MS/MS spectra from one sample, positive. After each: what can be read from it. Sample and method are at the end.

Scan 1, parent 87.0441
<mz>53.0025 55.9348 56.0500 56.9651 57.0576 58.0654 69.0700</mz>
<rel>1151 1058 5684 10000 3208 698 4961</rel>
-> No confident match or formula. RT = 117 s

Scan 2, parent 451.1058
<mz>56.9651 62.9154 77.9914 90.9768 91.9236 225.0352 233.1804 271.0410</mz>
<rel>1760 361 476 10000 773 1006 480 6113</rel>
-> Formula candidates: C20H18F3N4O3S+, score 0.21. RT = 232 s

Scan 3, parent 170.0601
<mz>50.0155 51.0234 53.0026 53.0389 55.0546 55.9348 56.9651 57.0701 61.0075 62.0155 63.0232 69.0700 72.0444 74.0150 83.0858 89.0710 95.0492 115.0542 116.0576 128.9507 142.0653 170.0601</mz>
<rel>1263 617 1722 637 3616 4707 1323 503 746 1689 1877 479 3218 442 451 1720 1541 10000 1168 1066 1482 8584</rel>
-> Ion formula C11H8NO+; adduct and structure open. Possibly formed in the source. RT = 270 s

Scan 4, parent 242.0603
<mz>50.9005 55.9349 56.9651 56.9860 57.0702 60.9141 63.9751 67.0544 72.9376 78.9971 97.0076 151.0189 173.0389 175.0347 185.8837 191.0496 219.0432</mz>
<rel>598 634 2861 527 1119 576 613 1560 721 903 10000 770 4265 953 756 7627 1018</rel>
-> Small ions: 67.0544 C5H7+, 57.0702 C4H9+. RT = 297 s

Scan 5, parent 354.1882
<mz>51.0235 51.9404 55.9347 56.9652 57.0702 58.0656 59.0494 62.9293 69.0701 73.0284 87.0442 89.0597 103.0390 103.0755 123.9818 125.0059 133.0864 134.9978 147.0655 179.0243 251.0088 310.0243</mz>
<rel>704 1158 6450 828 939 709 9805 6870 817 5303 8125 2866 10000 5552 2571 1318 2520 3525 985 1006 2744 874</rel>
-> Small ions: 147.0655 C6H11O4+, 133.0864 C6H13O3+, 103.0755 C5H11O2+, 103.0390 C4H7O3+, 89.0597 C4H9O2+, 87.0442 C4H7O2+, 73.0284 C3H5O2+, 69.0701 C5H9+, 59.0494 C3H7O+, 58.0656 C3H8N+, 57.0702 C4H9+, 51.0235 C4H3+. RT = 387 s

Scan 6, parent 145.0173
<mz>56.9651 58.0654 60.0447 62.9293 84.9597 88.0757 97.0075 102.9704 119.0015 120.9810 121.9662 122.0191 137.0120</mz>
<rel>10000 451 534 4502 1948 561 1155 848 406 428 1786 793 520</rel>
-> No annotation. RT = 411 s

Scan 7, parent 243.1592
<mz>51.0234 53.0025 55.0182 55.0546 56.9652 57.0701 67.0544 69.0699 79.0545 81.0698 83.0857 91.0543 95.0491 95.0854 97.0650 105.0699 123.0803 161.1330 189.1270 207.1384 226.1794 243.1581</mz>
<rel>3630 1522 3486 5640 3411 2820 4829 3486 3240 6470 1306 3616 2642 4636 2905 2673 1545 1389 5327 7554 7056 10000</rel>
<ion>"C4H3+" "C3HO+" "C3H3O+" "C4H7+" "" "C4H9+" "C5H7+" "C5H9+" "C6H7+" "C6H9+" "C6H11+" "C7H7+" "C6H7O+" "C7H11+" "C6H9O+" "C8H9+" "C8H11O+" "C12H17+ loss of CH6O4" "C13H17O+ loss of 3 H2O" "C13H19O2+ loss of 2 H2O" "" "C13H23O4+ precursor"</ion>
-> C13H23O4+; most likely C13H22O4 as [M+H]+. No structure assigned. (p = 0.82). RT = 555 s

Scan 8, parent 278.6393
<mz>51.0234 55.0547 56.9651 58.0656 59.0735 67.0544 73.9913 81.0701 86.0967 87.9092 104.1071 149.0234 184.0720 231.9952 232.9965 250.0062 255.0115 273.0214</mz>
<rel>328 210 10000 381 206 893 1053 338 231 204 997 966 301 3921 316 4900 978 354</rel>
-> Small ions: 67.0544 C5H7+. RT = 722 s

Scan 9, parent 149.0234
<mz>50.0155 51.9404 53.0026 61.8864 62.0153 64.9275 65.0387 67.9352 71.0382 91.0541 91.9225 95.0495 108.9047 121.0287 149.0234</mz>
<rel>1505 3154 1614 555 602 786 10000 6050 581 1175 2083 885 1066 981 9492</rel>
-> Ion formula C8H5O3+; adduct and structure open. RT = 724 s

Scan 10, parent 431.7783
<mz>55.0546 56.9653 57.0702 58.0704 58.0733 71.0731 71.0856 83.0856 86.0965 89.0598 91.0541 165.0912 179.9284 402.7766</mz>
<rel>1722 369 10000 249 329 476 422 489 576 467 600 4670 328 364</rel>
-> Small ions: 91.0541 C7H7+, 86.0965 C5H12N+, 57.0702 C4H9+, 55.0546 C4H7+. RT = 753 s

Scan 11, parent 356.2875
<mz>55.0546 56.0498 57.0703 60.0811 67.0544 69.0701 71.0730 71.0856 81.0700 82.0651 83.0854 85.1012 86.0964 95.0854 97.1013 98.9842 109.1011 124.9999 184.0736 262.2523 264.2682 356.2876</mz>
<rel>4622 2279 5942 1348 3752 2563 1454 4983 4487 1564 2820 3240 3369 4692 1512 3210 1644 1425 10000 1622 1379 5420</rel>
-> Small ions: 109.1011 C8H13+, 97.1013 C7H13+, 95.0854 C7H11+, 86.0964 C5H12N+, 85.1012 C6H13+, 83.0854 C6H11+, 82.0651 C5H8N+, 81.0700 C6H9+, 71.0856 C5H11+, 69.0701 C5H9+, 67.0544 C5H7+, 60.0811 C3H10N+, 57.0703 C4H9+, 56.0498 C3H6N+, 55.0546 C4H7+. RT = 810 s

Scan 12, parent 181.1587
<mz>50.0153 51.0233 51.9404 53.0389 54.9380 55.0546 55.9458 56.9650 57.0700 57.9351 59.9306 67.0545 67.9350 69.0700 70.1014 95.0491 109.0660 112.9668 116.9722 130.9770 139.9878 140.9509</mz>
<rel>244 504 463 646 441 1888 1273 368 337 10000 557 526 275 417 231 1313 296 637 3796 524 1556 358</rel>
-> Ion formula probably C12H21O+. Some main peaks are unassigned, so the spectrum may be mixed. RT = 834 s

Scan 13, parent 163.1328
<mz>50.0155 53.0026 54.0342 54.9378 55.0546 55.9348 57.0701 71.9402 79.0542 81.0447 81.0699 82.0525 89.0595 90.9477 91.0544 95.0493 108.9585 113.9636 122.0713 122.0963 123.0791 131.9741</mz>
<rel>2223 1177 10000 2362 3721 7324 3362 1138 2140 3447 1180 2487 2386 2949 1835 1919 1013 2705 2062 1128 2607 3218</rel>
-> Ion formula probably C8H19O3+. Some main peaks are unassigned, so the spectrum may be mixed. RT = 906 s

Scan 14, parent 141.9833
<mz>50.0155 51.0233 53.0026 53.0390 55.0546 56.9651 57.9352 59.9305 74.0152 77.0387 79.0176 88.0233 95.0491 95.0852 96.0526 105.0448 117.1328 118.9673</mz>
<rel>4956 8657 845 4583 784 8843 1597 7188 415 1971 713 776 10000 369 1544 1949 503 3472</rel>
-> Small ions: 79.0176 C5H3O+. RT = 914 s

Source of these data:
Organism or sample type: Homo sapiens
MS platform: Q Exactive
Sample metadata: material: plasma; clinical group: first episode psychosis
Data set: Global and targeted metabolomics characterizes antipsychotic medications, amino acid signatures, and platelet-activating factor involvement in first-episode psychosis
